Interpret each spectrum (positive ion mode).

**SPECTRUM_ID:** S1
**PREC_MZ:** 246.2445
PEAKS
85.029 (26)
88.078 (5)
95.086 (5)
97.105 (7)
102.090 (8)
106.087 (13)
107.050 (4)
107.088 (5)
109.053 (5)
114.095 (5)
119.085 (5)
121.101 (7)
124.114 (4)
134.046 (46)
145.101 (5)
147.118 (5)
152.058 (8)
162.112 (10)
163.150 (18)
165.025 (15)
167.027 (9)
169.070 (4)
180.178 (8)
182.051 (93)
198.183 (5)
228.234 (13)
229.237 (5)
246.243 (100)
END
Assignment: Ion formula C14H32NO2+; adduct and structure open. A better scan would help confirm this. Some main peaks are unassigned, so the spectrum may be mixed. Retention time: 188 s.

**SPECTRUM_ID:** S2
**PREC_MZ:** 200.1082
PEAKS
80.050 (5) C5H6N+
81.034 (2)
106.066 (15) C7H8N+
107.074 (13) C7H9N+•
108.045 (17) C6H6NO+
109.053 (100) C6H7NO+•
110.055 (5)
155.086 (2)
167.074 (3)
185.084 (8)
200.108 (30) C13H14NO+ (precursor)
END
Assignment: [M+H]+ of C13H13NO; a weak lead is 3-(4-methylanilino)phenol, Cc1ccc(Nc2cccc(O)c2)cc1 or something close to it. Estimated probability 0.51. Retention time: 212 s.

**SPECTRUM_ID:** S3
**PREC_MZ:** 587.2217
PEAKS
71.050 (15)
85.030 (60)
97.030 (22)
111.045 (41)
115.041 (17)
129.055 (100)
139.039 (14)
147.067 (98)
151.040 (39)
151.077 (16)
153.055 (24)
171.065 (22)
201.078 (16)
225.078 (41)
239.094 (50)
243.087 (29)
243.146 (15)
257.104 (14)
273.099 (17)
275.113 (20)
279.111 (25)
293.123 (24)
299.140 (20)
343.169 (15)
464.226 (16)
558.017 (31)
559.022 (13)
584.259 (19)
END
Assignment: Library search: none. Formula: undetermined. Low-mass fragments fit 153.055 C8H9O3+, 71.050 C4H7O+. Retention time: 223 s.

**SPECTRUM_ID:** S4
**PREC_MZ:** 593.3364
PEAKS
124.076 (6) C7H10NO+
180.103 (100) C10H14NO2+
181.106 (12)
303.172 (53) C17H23N2O3+
304.175 (11)
343.168 (12)
344.174 (9)
468.252 (10)
469.255 (3)
END
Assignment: [M+H]+ of C33H44N4O6; best candidate, uncertain: Urobilinogen, CCC1=C(C)C(Cc2[nH]c(Cc3[nH]c(CC4NC(=O)C(C)=C4CC)c(C)c3CCC(=O)O)c(CCC(=O)O)c2C)NC1=O. Class: Tetrapyrroles and derivatives. Estimated probability 0.65. Retention time: 220 s.
Candidates for C33H44N4O6 [M+H]+, with the chance of each: Urobilinogen, CCC1=C(C)C(Cc2[nH]c(Cc3[nH]c(CC4NC(=O)C(C)=C4CC)c(C)c3CCC(=O)O)c(CCC(=O)O)c2C)NC1=O 65% | CCC1=C(C)C(Cc2[nH]c(Cc3[nH]c(CC4NC(=O)C(CC)=C4C)c(C)c3CCC(=O)O)c(CCC(=O)O)c2C)NC1=O 6% | not listed 29%

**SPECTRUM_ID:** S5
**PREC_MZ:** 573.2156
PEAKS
131.049 (6) C9H7O+
137.060 (98) C8H9O2+
138.065 (9)
151.040 (100) C8H7O3+
152.043 (10)
153.055 (7) C8H9O3+
163.078 (14)
175.078 (15)
181.066 (13)
183.082 (7)
187.076 (15) C12H11O2+
189.057 (7)
191.071 (11) C11H11O3+
201.093 (12)
213.093 (18)
215.108 (18)
217.088 (9)
219.067 (18) C12H11O4+
225.093 (7)
259.097 (16) C15H15O4+
297.113 (19) C18H17O4+
337.148 (7)
347.128 (9) C22H19O4+
371.131 (7)
375.161 (15) C24H23O4+
403.157 (16) C25H23O5+
421.166 (8) C25H25O6+
431.152 (7) C26H23O6+
END
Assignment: Tentative composition C33H33O9+. Estimated probability 0.75. Retention time: 204 s.

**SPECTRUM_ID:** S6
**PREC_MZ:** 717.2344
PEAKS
137.061 (1)
151.040 (2) C8H7O3+
152.044 (1)
285.077 (1) C16H13O5+
376.107 (1) C24H17NaO3+•
377.101 (2)
507.174 (1)
537.158 (1) C32H25O8+
544.154 (1)
549.157 (1)
550.178 (1)
565.188 (1)
702.203 (1)
714.227 (2)
714.727 (2)
715.219 (3)
715.396 (1)
715.722 (1)
717.234 (100) C40H38NaO11+ (precursor)
END
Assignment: Ion formula C40H38NaO11+; adduct and structure open. Another ion of the same compound would help confirm this. Estimated probability 0.91. Retention time: 208 s.

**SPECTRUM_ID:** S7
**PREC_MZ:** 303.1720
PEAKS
120.082 (2)
124.076 (7) C7H10NO+
136.076 (3)
148.077 (7) C9H10NO+
166.087 (10) C9H12NO2+
180.103 (6)
198.130 (3)
199.135 (2)
200.135 (2)
213.108 (4)
214.111 (6)
215.119 (15) C13H15N2O+
215.156 (5) C14H19N2+
226.125 (5)
227.119 (5) C14H15N2O+
228.127 (10)
229.134 (7) C14H17N2O+
230.142 (12) C14H18N2O+•
231.150 (3)
240.140 (2)
243.151 (100) C15H19N2O+
244.152 (17)
246.139 (2)
274.133 (3)
285.160 (3)
286.144 (2)
288.149 (3)
303.172 (22) C17H23N2O3+ (precursor)
END
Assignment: [M+H]+ of C17H22N2O3; a weak lead is CCC1=C(C)C(=O)NC1=Cc1[nH]c(C)c(CCC(=O)O)c1C or something close to it. Estimated probability 0.52. Retention time: 196 s.
Candidates for C17H22N2O3 [M+H]+, with the chance of each: CCC1=C(C)C(=O)NC1=Cc1[nH]c(C)c(CCC(=O)O)c1C 20% | CCC1=C(CC)C(=Cc2[nH]cc(CCC(=O)O)c2C)NC1=O 4% | CCC1=C(C)C(=O)NC1=Cc1cc(C)c(CCCC(=O)O)[nH]1 3% | not listed 73%

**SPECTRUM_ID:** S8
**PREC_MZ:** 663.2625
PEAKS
137.060 (100) C8H9O2+
138.063 (9)
151.040 (69) C8H7O3+
163.077 (6) C10H11O2+
175.076 (10) C11H11O2+
187.076 (8) C12H11O2+
191.072 (16) C11H11O3+
201.092 (7) C13H13O2+
259.098 (12) C15H15O4+
277.089 (8)
291.103 (10) C19H15O3+
297.114 (64) C18H17O4+
298.118 (13)
303.103 (9) C20H15O3+
307.098 (9) C19H15O4+
309.113 (11) C19H17O4+
317.120 (8) C21H17O3+
321.115 (15) C20H17O4+
323.129 (11) C20H19O4+
333.116 (8)
335.130 (18) C21H19O4+
347.130 (13) C22H19O4+
349.145 (10) C22H21O4+
359.130 (7) C23H19O4+
431.280 (7)
432.283 (10)
483.182 (14) C30H27O6+
511.214 (7) C32H31O6+
END
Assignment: Tentative composition C40H39O9+. Estimated probability 0.59. Retention time: 215 s.

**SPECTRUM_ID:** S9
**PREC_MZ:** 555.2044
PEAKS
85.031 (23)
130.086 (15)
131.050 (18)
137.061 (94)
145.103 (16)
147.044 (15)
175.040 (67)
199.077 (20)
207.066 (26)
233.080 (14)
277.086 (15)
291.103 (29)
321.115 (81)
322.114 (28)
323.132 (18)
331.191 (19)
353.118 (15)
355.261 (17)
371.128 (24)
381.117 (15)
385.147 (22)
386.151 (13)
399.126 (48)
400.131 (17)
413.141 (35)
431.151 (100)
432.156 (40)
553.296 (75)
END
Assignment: Tentative composition C33H31O8+. Another ion of the same compound would help confirm this. Retention time: 203 s.

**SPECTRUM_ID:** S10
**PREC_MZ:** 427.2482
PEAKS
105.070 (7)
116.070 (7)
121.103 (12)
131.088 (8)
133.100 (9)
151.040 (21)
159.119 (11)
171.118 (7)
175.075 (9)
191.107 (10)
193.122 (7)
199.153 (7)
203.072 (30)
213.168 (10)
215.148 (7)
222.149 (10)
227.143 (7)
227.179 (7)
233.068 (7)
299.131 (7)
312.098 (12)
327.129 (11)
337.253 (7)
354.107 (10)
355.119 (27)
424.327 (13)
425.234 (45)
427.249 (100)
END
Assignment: Tentative composition C26H35O5+. Retention time: 193 s.

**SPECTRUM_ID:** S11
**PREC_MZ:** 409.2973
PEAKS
105.072 (14)
107.085 (12) C8H11+
131.086 (13) C10H11+
133.101 (12) C10H13+
135.118 (17) C10H15+
137.061 (42) C8H9O2+
145.101 (17) C11H13+
147.116 (34) C11H15+
149.133 (13) C11H17+
151.040 (100) C8H7O3+
159.118 (40) C12H15+
160.123 (12)
161.132 (22) C12H17+
165.993 (13)
173.134 (20)
185.133 (11) C14H17+
199.149 (15) C15H19+
211.011 (11)
213.165 (15) C16H21+
248.085 (11)
283.063 (11)
300.084 (16)
337.253 (18) C24H33O+
353.249 (13)
355.265 (80) C24H35O2+
361.103 (13)
367.099 (13)
376.110 (26)
END
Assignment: Tentative composition C24H41O5+. Estimated probability 0.78. Retention time: 208 s.

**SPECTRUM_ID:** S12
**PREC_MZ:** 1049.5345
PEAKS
126.057 (1)
129.056 (1) C6H9O3+
137.061 (2) C8H9O2+
138.057 (2)
147.066 (1) C6H11O4+
151.039 (9) C8H7O3+
152.040 (1)
168.068 (1)
186.079 (1)
205.086 (1) C12H13O3+
253.154 (1)
274.097 (1)
297.108 (1) C16H18NaO4+
309.110 (1) C17H18NaO4+
310.182 (1)
339.125 (1)
366.143 (2)
370.206 (10)
371.151 (1) C21H23O6+
371.211 (2)
372.215 (1)
553.186 (1)
703.257 (4) C33H44NaO15+
704.257 (3) C31H44O18+•
1046.533 (2)
1047.024 (2)
1047.539 (1)
1049.533 (100) C52H82NaO20+ (precursor)
END
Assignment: C52H82NaO20+; most likely C52H82O20 as [M+Na]+. No structure assigned. Another ion of the same compound would help confirm this. Estimated probability 0.87. Retention time: 223 s.

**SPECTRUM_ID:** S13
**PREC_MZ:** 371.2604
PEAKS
105.071 (8) C8H9+
107.086 (8) C8H11+
119.086 (10) C9H11+
131.086 (8) C10H11+
133.102 (11) C10H13+
145.102 (24) C11H13+
147.117 (11) C11H15+
157.102 (14) C12H13+
159.118 (24) C12H15+
171.118 (11) C13H15+
173.134 (8) C13H17+
183.117 (8) C14H15+
185.133 (15) C14H17+
199.149 (19) C15H19+
209.134 (8) C16H17+
211.149 (9) C16H19+
213.165 (20) C16H21+
227.145 (10) C16H19O+
227.181 (14) C17H23+
239.182 (15)
245.155 (16) C16H21O2+
254.205 (19) C19H26+•
259.172 (8)
273.186 (12) C18H25O2+
353.250 (17) C24H33O2+
355.265 (100)
356.269 (14)
371.260 (31) C24H35O3+ (precursor)
END
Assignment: Ion formula C24H35O3+; adduct and structure open. Estimated probability 1.00. Retention time: 212 s.

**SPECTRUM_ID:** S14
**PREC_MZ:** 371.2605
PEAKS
105.071 (23) C8H9+
107.086 (22) C8H11+
119.086 (21) C9H11+
133.102 (36) C10H13+
145.102 (38) C11H13+
147.118 (43) C11H15+
151.041 (82)
155.085 (23) C12H11+
157.103 (33)
159.118 (63) C12H15+
169.102 (26) C13H13+
185.133 (31) C14H17+
195.120 (41)
197.133 (42) C15H17+
205.087 (22) C12H13O3+
209.134 (33) C16H17+
211.150 (39)
223.151 (26)
227.146 (22)
229.159 (24) C16H21O+
305.228 (84) C23H29+
306.230 (25)
323.239 (46) C23H31O+
333.223 (29)
351.234 (80)
353.248 (36) C24H33O2+
369.246 (100)
371.259 (27) C24H35O3+ (precursor)
END
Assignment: Tentative composition C24H35O3+. Estimated probability 0.89. Retention time: 190 s.

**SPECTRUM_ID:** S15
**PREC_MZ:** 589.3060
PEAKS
299.141 (6) C17H19N2O3+
301.157 (4)
333.185 (7) C23H25O2+
343.169 (3)
346.195 (14) C24H26O2+•
347.198 (4)
348.210 (25) C24H28O2+•
349.212 (6)
392.200 (15)
393.204 (4)
405.208 (7) C26H29O4+
406.215 (18)
407.219 (6)
421.239 (20)
422.242 (6)
447.219 (8) C28H31O5+
448.222 (2)
464.222 (100)
465.228 (83) C28H33O6+
466.234 (31)
467.238 (7)
589.306 (26) C33H41N4O6+ (precursor)
END
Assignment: C33H41N4O6+; most likely C33H40N4O6 as [M+H]+. No structure assigned. Estimated probability 0.87. Retention time: 188 s.
Candidates for C33H40N4O6 [M+H]+, with the chance of each: CC=C1C(=CC2=NC(=Cc3[nH]c(CC4NC(=O)C(CC)=C4C)c(C)c3CCC(=O)O)C(CCC(=O)O)=C2C)NC(=O)C1C (in silico) 13% | not listed 87%
